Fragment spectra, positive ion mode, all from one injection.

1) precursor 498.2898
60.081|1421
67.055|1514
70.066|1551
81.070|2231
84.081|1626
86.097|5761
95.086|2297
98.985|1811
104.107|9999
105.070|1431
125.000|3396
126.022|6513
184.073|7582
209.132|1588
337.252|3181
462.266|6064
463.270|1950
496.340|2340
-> Low-mass fragments fit 105.070 C8H9+, 104.107 C5H14NO+, 95.086 C7H11+, 86.097 C5H12N+, 84.081 C5H10N+, 81.070 C6H9+, 70.066 C4H8N+, 67.055 C5H7+, 60.081 C3H10N+. Commonly read as 104.107 (choline), 84.081 (lysine or pipecolate immonium), 70.066 (proline immonium), though other structures fit. No formula scored well. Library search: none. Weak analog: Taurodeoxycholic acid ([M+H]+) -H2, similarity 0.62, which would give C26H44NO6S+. Retention time: 161 s.

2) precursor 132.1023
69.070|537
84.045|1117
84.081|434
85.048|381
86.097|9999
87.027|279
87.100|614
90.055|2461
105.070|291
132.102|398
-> [M+H]+ of C6H13NO2; a weak lead is Leucine, CC(C)CC(N)C(=O)O or something close to it. Class: Carboxylic acids and derivatives. Retention time: 160 s.
Annotated peaks: 69.070 C5H9+ loss of CH5NO2; 84.045 C4H6NO+ loss of C2H8O; 84.081 C5H10N+ loss of CH4O2; 86.097 C5H12N+ loss of CH2O2; 90.055 C3H8NO2+ loss of C3H6; 132.102 C6H14NO2+ precursor
Candidates for C6H13NO2 [M+H]+, with the chance of each: Leucine, CC(C)CC(N)C(=O)O, p=0.65; Isoleucine, CCC(C)C(N)C(=O)O, p=0.05; something else, p=0.30

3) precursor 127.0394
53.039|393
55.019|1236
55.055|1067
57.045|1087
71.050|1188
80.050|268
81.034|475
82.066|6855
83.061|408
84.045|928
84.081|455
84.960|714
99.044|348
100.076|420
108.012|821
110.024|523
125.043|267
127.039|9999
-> Ion formula probably C6H7O3+. Possibly formed in the source. Retention time: 161 s.

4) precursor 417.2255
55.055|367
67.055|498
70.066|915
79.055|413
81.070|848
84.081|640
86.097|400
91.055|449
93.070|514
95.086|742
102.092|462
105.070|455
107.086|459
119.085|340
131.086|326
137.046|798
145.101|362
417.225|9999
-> Low-mass fragments fit 145.101 C11H13+, 131.086 C10H11+, 119.085 C9H11+, 107.086 C8H11+, 105.070 C8H9+, 102.092 C5H12NO+, 95.086 C7H11+, 93.070 C7H9+, 91.055 C7H7+, 86.097 C5H12N+, 84.081 C5H10N+, 81.070 C6H9+, 79.055 C6H7+, 70.066 C4H8N+, 67.055 C5H7+, 55.055 C4H7+. Commonly read as 91.055 (benzyl or tropylium), 86.097 (leucine or isoleucine immonium), 84.081 (lysine or pipecolate immonium), though other structures fit. No formula scored well. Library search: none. Retention time: 160 s.

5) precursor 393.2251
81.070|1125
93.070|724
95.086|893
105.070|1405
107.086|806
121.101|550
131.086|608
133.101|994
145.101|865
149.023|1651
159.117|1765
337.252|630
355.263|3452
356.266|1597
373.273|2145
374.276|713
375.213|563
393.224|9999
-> Ion formula probably C20H34NaO6+. Retention time: 159 s.
Annotated peaks: 81.070 C6H9+; 93.070 C7H9+; 95.086 C7H11+; 105.070 C8H9+; 107.086 C8H11+; 121.101 C9H13+; 131.086 C10H11+; 133.101 C10H13+; 145.101 C11H13+; 149.023 C8H5O3+; 159.117 C12H15+; 375.213 C20H32NaO5+ loss of H2O; 393.224 C20H34NaO6+ precursor

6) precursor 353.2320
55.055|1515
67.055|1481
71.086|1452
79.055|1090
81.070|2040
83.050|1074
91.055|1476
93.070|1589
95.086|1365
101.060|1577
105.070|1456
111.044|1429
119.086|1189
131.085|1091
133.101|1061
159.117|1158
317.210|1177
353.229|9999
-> Neutral losses: 2 H2O to 317.210. Low-mass fragments fit 159.117 C12H15+, 133.101 C10H13+, 131.085 C10H11+, 119.086 C9H11+, 105.070 C8H9+, 101.060 C5H9O2+, 95.086 C7H11+, 93.070 C7H9+, 91.055 C7H7+, 83.050 C5H7O+, 81.070 C6H9+, 79.055 C6H7+, 71.086 C5H11+, 67.055 C5H7+, 55.055 C4H7+. Commonly read as 91.055 (benzyl or tropylium), though other structures fit. No formula scored well. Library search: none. Retention time: 161 s.

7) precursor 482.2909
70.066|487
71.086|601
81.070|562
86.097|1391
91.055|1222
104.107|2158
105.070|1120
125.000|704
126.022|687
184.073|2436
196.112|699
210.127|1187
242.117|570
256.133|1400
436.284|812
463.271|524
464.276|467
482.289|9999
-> Tentative formulas, best first: C29H40NO5+ (84% of fragment height). Assuming C29H40NO5+: main product ions: 436.284 C28H38NO3+, 256.133 C16H18NO2+, 242.117 C15H16NO2+, 210.127 C15H16N+, 196.112 C14H14N+, 105.070 C8H9+, 104.107 C5H14NO+, 91.055 C7H7+, 86.097 C5H12N+, 81.070 C6H9+, 71.086 C5H11+, 70.066 C4H8N+. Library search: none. Retention time: 159 s.

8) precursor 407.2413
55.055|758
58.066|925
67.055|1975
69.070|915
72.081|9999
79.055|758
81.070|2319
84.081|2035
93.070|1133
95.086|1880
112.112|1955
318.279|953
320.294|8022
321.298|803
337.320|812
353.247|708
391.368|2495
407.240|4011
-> Low-mass fragments fit 112.112 C7H14N+, 95.086 C7H11+, 93.070 C7H9+, 84.081 C5H10N+, 81.070 C6H9+, 79.055 C6H7+, 72.081 C4H10N+, 69.070 C5H9+, 67.055 C5H7+, 58.066 C3H8N+, 55.055 C4H7+. Commonly read as 84.081 (lysine or pipecolate immonium), though other structures fit. No formula scored well. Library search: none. Retention time: 161 s.

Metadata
Species: Mus musculus
Instrument: Q Exactive Plus
Preparation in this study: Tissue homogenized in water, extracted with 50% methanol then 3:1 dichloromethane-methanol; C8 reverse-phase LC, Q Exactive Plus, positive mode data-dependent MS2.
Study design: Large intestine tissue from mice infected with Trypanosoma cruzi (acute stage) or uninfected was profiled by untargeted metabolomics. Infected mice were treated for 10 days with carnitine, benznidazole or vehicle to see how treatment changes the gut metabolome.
Material: large intestine tissue
Time: 10 days of treatment
Intestine segment position: C
Treatment: none (uninfected)
Health: uninfected
Study: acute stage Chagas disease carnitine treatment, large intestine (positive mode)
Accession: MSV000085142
